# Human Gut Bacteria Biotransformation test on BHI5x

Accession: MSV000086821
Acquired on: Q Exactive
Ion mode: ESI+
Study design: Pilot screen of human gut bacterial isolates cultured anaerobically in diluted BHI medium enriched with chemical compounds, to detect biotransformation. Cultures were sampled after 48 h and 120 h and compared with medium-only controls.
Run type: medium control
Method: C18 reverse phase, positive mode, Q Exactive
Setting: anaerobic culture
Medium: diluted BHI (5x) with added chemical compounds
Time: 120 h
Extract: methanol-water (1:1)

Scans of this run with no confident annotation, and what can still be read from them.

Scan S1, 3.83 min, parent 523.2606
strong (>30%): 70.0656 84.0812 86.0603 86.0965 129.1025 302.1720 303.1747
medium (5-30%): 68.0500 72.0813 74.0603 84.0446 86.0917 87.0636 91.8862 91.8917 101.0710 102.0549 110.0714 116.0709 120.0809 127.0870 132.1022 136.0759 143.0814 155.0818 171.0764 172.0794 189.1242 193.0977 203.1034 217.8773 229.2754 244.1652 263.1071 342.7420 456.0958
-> Fragments with one fitting formula: 171.0764 C7H11N2O3+, 155.0818 C7H11N2O2+, 143.0814 C6H11N2O2+, 136.0759 C8H10NO+, 132.1022 C6H14NO2+, 129.1025 C6H13N2O+, 127.0870 C6H11N2O+, 120.0809 C8H10N+, 116.0709 C5H10NO2+, 110.0714 C5H8N3+, 102.0549 C4H8NO2+, 101.0710 C4H9N2O+, 86.0965 C5H12N+, 86.0603 C4H8NO+, 84.0812 C5H10N+, 84.0446 C4H6NO+, 74.0603 C3H8NO+, 72.0813 C4H10N+, 70.0656 C4H8N+, 68.0500 C4H6N+. Possible markers: 136.0759 (tyrosine immonium), 120.0809 (phenylalanine immonium), 86.0965 (leucine or isoleucine immonium). Formula: undetermined. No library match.

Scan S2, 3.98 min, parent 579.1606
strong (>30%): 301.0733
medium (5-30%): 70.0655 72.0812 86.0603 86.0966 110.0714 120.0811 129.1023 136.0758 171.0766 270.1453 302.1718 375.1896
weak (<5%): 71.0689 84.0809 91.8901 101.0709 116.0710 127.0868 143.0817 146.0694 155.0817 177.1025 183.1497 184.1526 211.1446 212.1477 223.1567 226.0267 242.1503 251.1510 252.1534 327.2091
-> Fragments with one fitting formula: 171.0766 C7H11N2O3+, 136.0758 C8H10NO+, 129.1023 C6H13N2O+, 120.0811 C8H10N+, 110.0714 C5H8N3+, 86.0966 C5H12N+, 86.0603 C4H8NO+, 72.0812 C4H10N+, 70.0655 C4H8N+. Possible markers: 70.0655 (proline immonium). Formula: undetermined. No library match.

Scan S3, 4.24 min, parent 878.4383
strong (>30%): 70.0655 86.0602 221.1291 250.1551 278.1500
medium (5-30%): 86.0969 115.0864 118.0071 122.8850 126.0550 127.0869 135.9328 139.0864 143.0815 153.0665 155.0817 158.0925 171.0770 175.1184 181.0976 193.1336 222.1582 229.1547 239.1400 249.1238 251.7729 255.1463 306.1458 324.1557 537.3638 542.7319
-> Fragments with one fitting formula: 171.0770 C7H11N2O3+, 158.0925 C6H12N3O2+, 155.0817 C7H11N2O2+, 153.0665 C7H9N2O2+, 143.0815 C6H11N2O2+, 139.0864 C7H11N2O+, 127.0869 C6H11N2O+, 126.0550 C6H8NO2+, 115.0864 C5H11N2O+, 86.0969 C5H12N+, 86.0602 C4H8NO+, 70.0655 C4H8N+. Possible markers: 70.0655 (proline immonium). Formula: undetermined. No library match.

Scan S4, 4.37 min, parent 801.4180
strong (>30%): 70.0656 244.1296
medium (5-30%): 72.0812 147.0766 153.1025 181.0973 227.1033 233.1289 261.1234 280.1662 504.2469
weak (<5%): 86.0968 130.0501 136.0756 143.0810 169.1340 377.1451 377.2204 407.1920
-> Fragments with one fitting formula: 153.1025 C8H13N2O+, 147.0766 C5H11N2O3+, 72.0812 C4H10N+, 70.0656 C4H8N+. Possible markers: 70.0656 (proline immonium). Formula: undetermined. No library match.

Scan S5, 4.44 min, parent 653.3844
strong (>30%): 70.0655 [C4H8N+] 169.1337 [C9H17N2O+] 245.1133 [C10H17N2O5+]
medium (5-30%): 72.0812 [C4H10N+] 84.0809 [C5H10N+] 86.0602 [C4H8NO+] 86.0966 [C5H12N+] 110.0713 [C5H8N3+] 120.0810 [C8H10N+] 127.0866 [C6H11N2O+] 129.1024 [C6H13N2O+] 136.0760 [C8H10NO+] 147.0770 [C5H11N2O3+] 155.0817 [C7H11N2O2+] 185.1653 [C10H21N2O+] 197.1287 [C10H17N2O2+] 213.1601 [C11H21N2O2+] 244.1302 [C10H18N3O4+] 245.1356 310.2123 [C16H28N3O3+] 441.2370
weak (<5%): 115.8392 116.0702 122.0889 143.0817 168.1164 171.0764 183.1495 229.1554 249.1613 252.0542 302.1210 381.2888 409.2815 466.6503 541.5544
-> [M+H]+ of C31H52N6O9; a weak lead is CC(C)CC(NC(=O)C(N)C(C)C)C(=O)N1CCCC1C(=O)NC(C(=O)N1CCCC1C(=O)NC(CCC(=O)O)C(=O)O)C(C)C or something close to it. Confidence 0.52.
Possible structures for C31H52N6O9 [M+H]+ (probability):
- CC(C)CC(NC(=O)C(N)C(C)C)C(=O)N1CCCC1C(=O)NC(C(=O)N1CCCC1C(=O)NC(CCC(=O)O)C(=O)O)C(C)C 0.52
- CC(C)CC(N)C(=O)NC(C(=O)N1CCCC1C(=O)NC(C(=O)N1CCCC1C(=O)NC(CCC(=O)O)C(=O)O)C(C)C)C(C)C (in silico) 0.03
- none of these 0.45

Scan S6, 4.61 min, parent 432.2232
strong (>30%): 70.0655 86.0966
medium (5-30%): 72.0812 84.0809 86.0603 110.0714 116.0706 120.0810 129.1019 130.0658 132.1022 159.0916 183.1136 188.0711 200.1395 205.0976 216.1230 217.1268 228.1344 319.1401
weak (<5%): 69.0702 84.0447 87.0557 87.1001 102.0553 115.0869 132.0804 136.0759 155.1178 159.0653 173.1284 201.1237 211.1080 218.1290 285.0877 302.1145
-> Fragments with one fitting formula: 159.0916 C10H11N2+, 132.1022 C6H14NO2+, 130.0658 C9H8N+, 120.0810 C8H10N+, 116.0706 C5H10NO2+, 110.0714 C5H8N3+, 86.0966 C5H12N+, 86.0603 C4H8NO+, 84.0809 C5H10N+, 72.0812 C4H10N+, 70.0655 C4H8N+. Possible markers: 120.0810 (phenylalanine immonium), 86.0966 (leucine or isoleucine immonium), 70.0655 (proline immonium). Formula: undetermined. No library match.

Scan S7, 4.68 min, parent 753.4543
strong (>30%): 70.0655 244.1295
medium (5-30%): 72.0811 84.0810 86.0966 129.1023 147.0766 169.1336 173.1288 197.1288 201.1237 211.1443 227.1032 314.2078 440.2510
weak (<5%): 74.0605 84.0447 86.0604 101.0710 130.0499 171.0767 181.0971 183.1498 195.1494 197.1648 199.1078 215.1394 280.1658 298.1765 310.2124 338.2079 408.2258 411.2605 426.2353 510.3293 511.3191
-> Fragments with one fitting formula: 173.1288 C8H17N2O2+, 169.1336 C9H17N2O+, 147.0766 C5H11N2O3+, 129.1023 C6H13N2O+, 86.0966 C5H12N+, 84.0810 C5H10N+, 72.0811 C4H10N+, 70.0655 C4H8N+. Possible markers: 70.0655 (proline immonium). Formula: undetermined. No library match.

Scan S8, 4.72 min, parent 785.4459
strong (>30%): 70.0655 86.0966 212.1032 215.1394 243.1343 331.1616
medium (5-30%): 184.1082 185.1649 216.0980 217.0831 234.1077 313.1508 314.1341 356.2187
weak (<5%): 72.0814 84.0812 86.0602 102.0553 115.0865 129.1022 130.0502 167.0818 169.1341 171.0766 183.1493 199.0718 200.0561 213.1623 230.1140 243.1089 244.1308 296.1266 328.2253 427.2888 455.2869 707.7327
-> Fragments with one fitting formula: 86.0966 C5H12N+, 70.0655 C4H8N+. Possible markers: 86.0966 (leucine or isoleucine immonium), 70.0655 (proline immonium). Formula: undetermined. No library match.

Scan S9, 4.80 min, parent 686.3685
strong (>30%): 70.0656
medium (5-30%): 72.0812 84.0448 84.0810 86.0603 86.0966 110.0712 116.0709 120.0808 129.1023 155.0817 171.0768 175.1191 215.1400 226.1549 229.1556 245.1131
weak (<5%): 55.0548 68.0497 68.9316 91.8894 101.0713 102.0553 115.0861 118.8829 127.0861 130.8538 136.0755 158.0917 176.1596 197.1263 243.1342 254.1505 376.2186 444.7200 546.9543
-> Fragments with one fitting formula: 171.0768 C7H11N2O3+, 155.0817 C7H11N2O2+, 129.1023 C6H13N2O+, 120.0808 C8H10N+, 116.0709 C5H10NO2+, 110.0712 C5H8N3+, 86.0966 C5H12N+, 86.0603 C4H8NO+, 84.0810 C5H10N+, 84.0448 C4H6NO+, 72.0812 C4H10N+, 70.0656 C4H8N+. Possible markers: 86.0966 (leucine or isoleucine immonium), 70.0656 (proline immonium). Formula: undetermined. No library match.

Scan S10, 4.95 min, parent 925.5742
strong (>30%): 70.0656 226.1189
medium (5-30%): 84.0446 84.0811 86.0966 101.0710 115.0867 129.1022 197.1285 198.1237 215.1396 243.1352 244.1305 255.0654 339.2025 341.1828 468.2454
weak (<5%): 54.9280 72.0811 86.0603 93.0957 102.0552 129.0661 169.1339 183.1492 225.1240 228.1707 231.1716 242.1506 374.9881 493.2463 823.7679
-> Fragments with one fitting formula: 129.1022 C6H13N2O+, 115.0867 C5H11N2O+, 101.0710 C4H9N2O+, 86.0966 C5H12N+, 84.0811 C5H10N+, 84.0446 C4H6NO+, 70.0656 C4H8N+. Possible markers: 86.0966 (leucine or isoleucine immonium), 84.0811 (lysine or pipecolate immonium), 70.0656 (proline immonium). Formula: undetermined. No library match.

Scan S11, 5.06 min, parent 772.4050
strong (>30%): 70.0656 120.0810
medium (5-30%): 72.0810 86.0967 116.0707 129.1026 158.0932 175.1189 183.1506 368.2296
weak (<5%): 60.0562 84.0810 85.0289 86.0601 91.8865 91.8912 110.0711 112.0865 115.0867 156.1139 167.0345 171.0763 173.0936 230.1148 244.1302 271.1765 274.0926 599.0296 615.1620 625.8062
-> Fragments with one fitting formula: 129.1026 C6H13N2O+, 120.0810 C8H10N+, 116.0707 C5H10NO2+, 86.0967 C5H12N+, 72.0810 C4H10N+, 70.0656 C4H8N+. Possible markers: 120.0810 (phenylalanine immonium), 86.0967 (leucine or isoleucine immonium), 70.0656 (proline immonium). Formula: undetermined. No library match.

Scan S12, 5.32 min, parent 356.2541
strong (>30%): 154.1592 [C10H20N+] 243.1707 [C12H23N2O3+] 356.2549 [precursor]
medium (5-30%): 70.0655 [C4H8N+] 72.0812 [C4H10N+] 86.0966 [C5H12N+] 98.0966 [C6H12N+] 197.1650 [C11H21N2O+] 211.1807 [C12H23N2O+] 239.1758 [C13H23N2O2+]
weak (<5%): 69.0702 [C5H9+] 73.0841 84.0811 84.9598 91.8855 91.8908 100.1123 116.0706 118.0866 136.0759 139.0947 173.0929 191.0336 224.2614 225.1616 229.1553 243.1440 315.1240
-> Ion C18H34N3O4+, likely [M+H]+ of C18H33N3O4; structure open. Confidence 0.80.

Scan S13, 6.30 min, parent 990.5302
strong (>30%): 70.0655 [C4H8N+] 136.0757 [C8H10NO+] 217.1345 [C13H17N2O+] 229.1552 [C11H21N2O3+] 383.2300
medium (5-30%): 86.0964 [C5H12N+] 91.8882 112.8520 120.0810 [C8H10N+] 127.0868 [C6H11N2O+] 155.0816 [C7H11N2O2+] 155.0934 [C6H11N4O+] 173.1291 [C8H17N2O2+] 176.1593 183.1498 [C10H19N2O+] 201.1240 [C9H17N2O3+] 233.1286 [C13H17N2O2+] 245.1288 [C14H17N2O2+] 286.1776 541.7507 595.1726 718.3144 [C31H44N9O11+] 740.8768 773.8306 830.1558 959.9835
weak (<5%): 52.9275 65.8858
-> Ion C50H72N9O12+, likely [M+H]+ of C50H71N9O12; structure open. Confidence 0.89.

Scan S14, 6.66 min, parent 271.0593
strong (>30%): 107.0493 [C7H7O+] 137.0236 [C7H5O3+] 199.0756 [C13H11O2+ (loss of C2O3)] 207.0332 227.0706 [C14H11O3+ (loss of CO2)]
medium (5-30%): 121.0286 [C7H5O2+] 135.0443 [C8H7O2+] 189.0224 225.0437 243.0668 271.0609 [precursor]
weak (<5%): 56.9654 153.0703 181.0650 207.0532 215.0714 227.1040 230.0489
-> Tentative composition C15H11O5+. Confidence 0.79.

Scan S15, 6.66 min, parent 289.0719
strong (>30%): 107.0493 [C7H7O+] 137.0236 [C7H5O3+] 199.0756 [C13H11O2+ (loss of C2H2O4)] 227.0706 [C14H11O3+ (loss of CH2O3)] 271.0605 [C15H11O5+ (loss of H2O)]
medium (5-30%): 121.0287 [C7H5O2+] 135.0443 [C8H7O2+] 207.0328 243.0657 [C14H11O4+ (loss of CH2O2)] 289.0708 [precursor]
weak (<5%): 72.0812 129.9648 147.1594 181.0159 204.0320 209.1842 215.0703
-> Ion C15H13O6+, likely [M+H]+ of C15H12O6; structure open. Confidence 0.75.
Possible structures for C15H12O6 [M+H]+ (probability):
- 3,3,7-trihydroxy-2-(4-hydroxyphenyl)-2H-chromen-4-one, O=C1c2ccc(O)cc2OC(c2ccc(O)cc2)C1(O)O 0.15
- O=C1c2ccc(O)cc2OC1(O)Cc1ccc(O)c(O)c1 0.05
- phenoxy radical VI, O=C1c2ccc(O)cc2OC1C(OO)c1ccc(O)cc1 0.04
- none of these 0.76
